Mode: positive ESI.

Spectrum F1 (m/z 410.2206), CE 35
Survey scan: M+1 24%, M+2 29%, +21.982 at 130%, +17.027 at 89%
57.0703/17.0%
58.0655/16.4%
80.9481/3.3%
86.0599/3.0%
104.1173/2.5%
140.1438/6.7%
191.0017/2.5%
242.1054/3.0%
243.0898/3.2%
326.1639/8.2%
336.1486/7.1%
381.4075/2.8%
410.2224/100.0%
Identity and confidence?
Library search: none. Candidate ion formulas, none certain: C20H33N3O4P+ (82% of fragment height). Top candidate: [M+H]+ of C20H32N3O4P. Assuming C20H33N3O4P+: main product ions: 336.1486 C16H23N3O3P+, 326.1639 C15H25N3O3P+, 243.0898 C10H16N2O3P+, 140.1438 C9H18N+, 86.0599 C4H8NO+, 58.0655 C3H8N+, 57.0703 C4H9+. Eluted at 9.6 min.

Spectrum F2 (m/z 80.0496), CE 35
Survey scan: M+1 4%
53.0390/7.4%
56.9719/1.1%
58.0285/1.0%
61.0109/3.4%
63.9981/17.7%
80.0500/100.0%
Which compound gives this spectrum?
Ion formula probably C5H6N+. Eluted at 9.8 min.

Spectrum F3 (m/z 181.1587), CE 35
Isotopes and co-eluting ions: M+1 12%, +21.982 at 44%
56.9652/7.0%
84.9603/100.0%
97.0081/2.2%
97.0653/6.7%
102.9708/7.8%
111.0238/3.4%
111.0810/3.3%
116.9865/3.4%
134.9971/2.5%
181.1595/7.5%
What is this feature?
Ion formula probably C12H21O+. May be an in-source fragment. Much of the strong signal is not assigned to this ion. Eluted at 9.7 min.

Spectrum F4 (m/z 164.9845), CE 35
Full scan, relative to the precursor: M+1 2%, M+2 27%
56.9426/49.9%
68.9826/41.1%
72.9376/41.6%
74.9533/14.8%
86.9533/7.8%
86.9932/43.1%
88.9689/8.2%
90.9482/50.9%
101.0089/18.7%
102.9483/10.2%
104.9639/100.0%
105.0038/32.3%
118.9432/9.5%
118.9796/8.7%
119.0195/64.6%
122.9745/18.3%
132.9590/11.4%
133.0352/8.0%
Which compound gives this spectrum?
Likely inorganic or metal-containing ion. (p = 0.80). Eluted at 9.7 min.

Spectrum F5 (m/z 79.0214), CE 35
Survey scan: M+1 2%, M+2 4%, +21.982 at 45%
61.0111/19.9% (C2H5S+ (H2O lost))
62.0187/5.4%
62.9902/3.1%
63.9982/100.0%
79.0217/70.6% (precursor)
What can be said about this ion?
C2H6OS, seen as [M+H]+; assigned to Dimethyl sulfoxide, C[S+](C)[O-]. (p = 0.90). Eluted at 9.7 min.
Ranked candidates for C2H6OS [M+H]+: Dimethyl sulfoxide, C[S+](C)[O-] (0.90) | something else (0.10)

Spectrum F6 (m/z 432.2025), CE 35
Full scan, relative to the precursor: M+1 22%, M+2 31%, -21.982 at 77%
69.0339/6.5% (C4H5O+)
83.0497/2.4%
107.0861/16.5% (C8H11+)
119.0862/100.0% (C9H11+)
129.0552/2.7%
135.0811/31.0% (C9H11O+)
147.0657/2.0%
281.1395/3.5%
415.2130/4.7%
432.2044/26.9% (precursor)
What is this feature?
Ion formula probably C23H30NO7+. This spectrum alone may not be enough to confirm it. (p = 0.74). Eluted at 9.6 min.
Ranked candidates for C23H26O7 [M+NH4]+: CC(C)=CC(=O)OC1C(OC(=O)C(C)C)c2c(ccc3ccc(=O)oc23)OC1(C)C (0.34) | something else (0.66)

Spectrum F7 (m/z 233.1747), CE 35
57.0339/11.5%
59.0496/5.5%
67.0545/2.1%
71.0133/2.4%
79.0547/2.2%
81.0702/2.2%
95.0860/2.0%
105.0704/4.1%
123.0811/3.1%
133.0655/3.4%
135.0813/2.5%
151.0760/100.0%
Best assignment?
Ion formula probably C12H25O4+. Much of the strong signal is not assigned to this ion. The spectrum may be mixed. Eluted at 9.7 min.

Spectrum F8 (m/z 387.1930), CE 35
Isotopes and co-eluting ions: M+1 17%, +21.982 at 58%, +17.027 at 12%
57.0702/9.4% (C4H9+)
71.0494/11.1% (C4H7O+)
72.0812/4.5% (C4H10N+)
80.9482/8.6%
83.0497/19.3% (C5H7O+)
84.0811/11.6% (C5H10N+)
101.0601/6.0% (C5H9O2+)
105.0704/5.1% (C8H9+)
150.1775/3.9%
175.0162/78.5%
208.9586/4.2%
231.0791/9.4%
244.9470/4.4%
275.0689/12.9%
331.1090/5.9%
331.1318/100.0% (C17H19N2O5+ (C4H8 lost))
355.0713/10.6%
387.1958/19.5% (precursor)
Identity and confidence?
Ion formula probably C21H27N2O5+. (p = 0.75). Eluted at 9.8 min.

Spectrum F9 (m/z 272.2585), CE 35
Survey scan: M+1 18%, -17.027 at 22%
57.0701/12.0% (C4H9+)
58.0655/33.0% (C3H8N+)
71.0859/4.6% (C5H11+)
75.0263/9.3%
84.0918/2.8%
93.0370/9.0%
95.0858/2.9% (C7H11+)
104.0712/17.5% (C4H10NO2+)
149.9686/3.4%
149.9792/2.9%
150.0001/3.1%
169.9072/3.1%
195.1386/3.7%
272.2596/100.0% (precursor)
Identity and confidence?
Tentatively 2-(Dodecyldimethylammonio)acetate, CCCCCCCCCCCC[N+](C)(C)CC(=O)[O-] or a related isomer (C16H33NO2, [M+H]+). (p = 0.62). Eluted at 9.8 min.
Ranked candidates for C16H33NO2 [M+H]+: 2-(Dodecyldimethylammonio)acetate, CCCCCCCCCCCC[N+](C)(C)CC(=O)[O-] (0.62) | something else (0.38)

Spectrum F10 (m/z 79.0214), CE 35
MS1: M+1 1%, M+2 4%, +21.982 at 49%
61.0111/19.8% (C2H5S+ (H2O lost))
62.0189/7.6%
62.9902/4.6% (CH3OS+ (CH4 lost))
63.9982/100.0%
79.0217/77.3% (precursor)
Annotation?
C2H6OS, seen as [M+H]+; assigned to Dimethyl sulfoxide, C[S+](C)[O-]. (p = 0.90). Eluted at 9.8 min.
Ranked candidates for C2H6OS [M+H]+: Dimethyl sulfoxide, C[S+](C)[O-] (0.90) | something else (0.10)

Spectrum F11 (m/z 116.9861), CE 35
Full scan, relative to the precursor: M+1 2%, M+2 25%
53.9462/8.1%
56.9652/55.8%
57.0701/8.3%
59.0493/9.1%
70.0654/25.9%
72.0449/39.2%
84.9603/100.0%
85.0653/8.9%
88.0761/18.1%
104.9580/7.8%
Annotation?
Likely inorganic or metal-containing ion. A better scan would help confirm this. (p = 0.78). Eluted at 9.8 min.

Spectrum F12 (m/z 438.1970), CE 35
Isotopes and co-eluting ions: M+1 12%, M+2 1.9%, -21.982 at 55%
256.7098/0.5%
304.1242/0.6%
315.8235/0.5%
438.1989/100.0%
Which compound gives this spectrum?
Ion formula probably C24H30NaO6+. What was isolated is the M+1 isotope of that ion. Eluted at 9.7 min.

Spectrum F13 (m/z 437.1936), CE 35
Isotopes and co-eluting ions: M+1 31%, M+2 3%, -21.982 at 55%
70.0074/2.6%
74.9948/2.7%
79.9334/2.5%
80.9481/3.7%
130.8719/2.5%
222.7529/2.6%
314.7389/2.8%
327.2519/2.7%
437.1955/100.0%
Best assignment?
Ion formula probably C24H30NaO6+. Another ion of the same compound would help confirm this. Eluted at 9.8 min.

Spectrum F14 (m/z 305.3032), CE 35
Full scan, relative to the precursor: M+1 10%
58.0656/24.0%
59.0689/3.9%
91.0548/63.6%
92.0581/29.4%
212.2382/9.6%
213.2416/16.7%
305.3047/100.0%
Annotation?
Ion formula C21H38N+; adduct and structure open. What was isolated is the M+1 isotope of that ion. (p = 0.96). Eluted at 9.6 min.

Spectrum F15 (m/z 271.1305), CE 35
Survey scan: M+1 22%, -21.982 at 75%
55.0544/19.8% (C4H7+)
56.9174/14.2%
57.0702/19.3% (C4H9+)
67.0546/20.3% (C5H7+)
69.0703/27.7% (C5H9+)
81.0703/25.0% (C6H9+)
83.0860/27.0% (C6H11+)
95.0859/29.1% (C7H11+)
109.0649/19.7% (C7H9O+)
109.1018/18.3% (C8H13+)
121.1015/23.2% (C9H13+)
138.0644/15.7%
142.0783/16.3% (C11H10+•)
171.8411/16.0%
225.1264/88.3% (C14H18NaO+ (CH2O2 lost))
271.1315/100.0% (precursor)
What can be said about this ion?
Ion formula probably C15H20NaO3+. A better scan would help confirm this. (p = 0.73). Eluted at 9.7 min.

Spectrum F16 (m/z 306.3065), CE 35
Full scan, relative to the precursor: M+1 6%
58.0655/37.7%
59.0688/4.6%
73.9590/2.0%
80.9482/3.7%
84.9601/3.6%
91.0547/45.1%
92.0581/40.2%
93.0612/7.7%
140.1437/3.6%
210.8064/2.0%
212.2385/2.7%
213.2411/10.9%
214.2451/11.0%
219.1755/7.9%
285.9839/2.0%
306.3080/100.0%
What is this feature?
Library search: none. Formula: undetermined. Low-mass fragments fit 91.0547 C7H7+, 58.0655 C3H8N+. Commonly read as 91.0547 (benzyl or tropylium), though other structures fit. Eluted at 9.6 min.

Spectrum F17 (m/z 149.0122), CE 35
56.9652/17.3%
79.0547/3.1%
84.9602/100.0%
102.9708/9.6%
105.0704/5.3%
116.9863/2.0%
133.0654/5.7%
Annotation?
Likely calcium adduct ion: CaC3H9O4+. (p = 0.96) The spectrum may be mixed. Eluted at 9.7 min.

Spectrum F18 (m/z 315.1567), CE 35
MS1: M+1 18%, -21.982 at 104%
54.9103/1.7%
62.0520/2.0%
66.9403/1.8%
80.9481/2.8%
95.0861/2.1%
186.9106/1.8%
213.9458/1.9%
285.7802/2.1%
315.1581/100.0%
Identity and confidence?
Ion formula C17H24NaO4+; adduct and structure open. Another ion of the same compound would help confirm this. Eluted at 9.8 min.

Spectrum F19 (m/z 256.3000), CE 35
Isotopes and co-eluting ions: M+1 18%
55.0544/1.1% (C4H7+)
57.0703/5.2% (C4H9+)
58.0654/1.3% (C3H8N+)
60.0812/22.7% (C3H10N+)
69.0702/1.3% (C5H9+)
71.0857/1.7% (C5H11+)
73.0288/2.4%
80.9482/2.3%
87.9690/1.1%
89.9896/0.9%
95.0860/1.3%
119.0863/1.2%
127.8456/0.9%
188.0925/2.0%
193.1595/4.0%
256.3010/100.0% (precursor)
Identity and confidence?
[M]+ of C17H38N; probably Trimethyltetradecylammonium, CCCCCCCCCCCCCC[N+](C)(C)C or a near isomer. Class: Organonitrogen compounds. (p = 0.90). Eluted at 9.8 min.
Ranked candidates for C17H38N [M]+: Trimethyltetradecylammonium, CCCCCCCCCCCCCC[N+](C)(C)C (0.90) | something else (0.10)

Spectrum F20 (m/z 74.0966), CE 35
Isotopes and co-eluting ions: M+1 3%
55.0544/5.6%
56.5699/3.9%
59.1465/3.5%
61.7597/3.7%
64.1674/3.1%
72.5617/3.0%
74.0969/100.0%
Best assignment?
Ion formula probably C4H12N+. A better scan would help confirm this. Eluted at 9.7 min.

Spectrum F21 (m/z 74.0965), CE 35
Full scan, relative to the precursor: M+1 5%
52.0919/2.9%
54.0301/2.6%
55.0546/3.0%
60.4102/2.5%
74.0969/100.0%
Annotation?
Ion formula probably C4H12N+. A better scan would help confirm this. Eluted at 9.8 min.

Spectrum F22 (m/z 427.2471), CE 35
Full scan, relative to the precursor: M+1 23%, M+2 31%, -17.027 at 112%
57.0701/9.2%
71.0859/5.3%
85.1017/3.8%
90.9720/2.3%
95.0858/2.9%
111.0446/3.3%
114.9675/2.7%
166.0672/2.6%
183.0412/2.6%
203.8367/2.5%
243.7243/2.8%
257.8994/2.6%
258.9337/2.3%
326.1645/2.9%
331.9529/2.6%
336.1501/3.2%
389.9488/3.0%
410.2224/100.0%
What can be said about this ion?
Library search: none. Candidate ion formulas, none certain: C20H36N4O4P+ (62% of fragment height); C21H36ClN4O3+ (62% of fragment height); C18H39N2O7S+ (61% of fragment height). Assuming C20H36N4O4P+: peaks explained: 410.2224 C20H33N3O4P+, 71.0859 C5H11+, 57.0701 C4H9+. Losses from the precursor: NH3 to 410.2224. Eluted at 9.6 min.

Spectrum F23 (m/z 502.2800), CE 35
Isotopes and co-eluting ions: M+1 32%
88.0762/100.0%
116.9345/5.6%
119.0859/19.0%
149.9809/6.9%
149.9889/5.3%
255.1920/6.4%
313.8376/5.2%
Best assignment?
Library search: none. Formula: undetermined. Low-mass fragments fit 119.0859 C9H11+, 88.0762 C4H10NO+. Eluted at 9.7 min.

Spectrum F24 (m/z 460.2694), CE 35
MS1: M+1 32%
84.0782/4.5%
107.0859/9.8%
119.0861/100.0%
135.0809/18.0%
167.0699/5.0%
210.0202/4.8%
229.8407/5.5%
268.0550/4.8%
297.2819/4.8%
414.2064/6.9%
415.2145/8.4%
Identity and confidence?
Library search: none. Candidate ion formulas, none certain: C26H38NO6+ (69% of fragment height). Assuming C26H38NO6+: fragments: 415.2145 C24H31O6+, 135.0809 C9H11O+, 119.0861 C9H11+, 107.0859 C8H11+. Eluted at 9.7 min.

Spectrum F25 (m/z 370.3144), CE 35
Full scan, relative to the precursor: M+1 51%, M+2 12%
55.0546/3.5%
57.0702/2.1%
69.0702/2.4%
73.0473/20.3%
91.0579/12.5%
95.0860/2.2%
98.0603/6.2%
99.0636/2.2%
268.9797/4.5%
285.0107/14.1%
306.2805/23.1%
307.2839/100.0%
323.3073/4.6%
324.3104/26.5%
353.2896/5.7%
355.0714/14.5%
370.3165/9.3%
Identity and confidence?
Ion formula C21H41N2O3+; adduct and structure open. What was isolated is the M+1 isotope of that ion. Eluted at 9.8 min.

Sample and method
Source: Vibrio cholerae
Mass spectrometer: Thermo Fusion Orbitrap
Sample: material: bacterial cells; genotype: wild type; strain: N16961 background; method: rp pos; sample source: Bacterial origin
Project: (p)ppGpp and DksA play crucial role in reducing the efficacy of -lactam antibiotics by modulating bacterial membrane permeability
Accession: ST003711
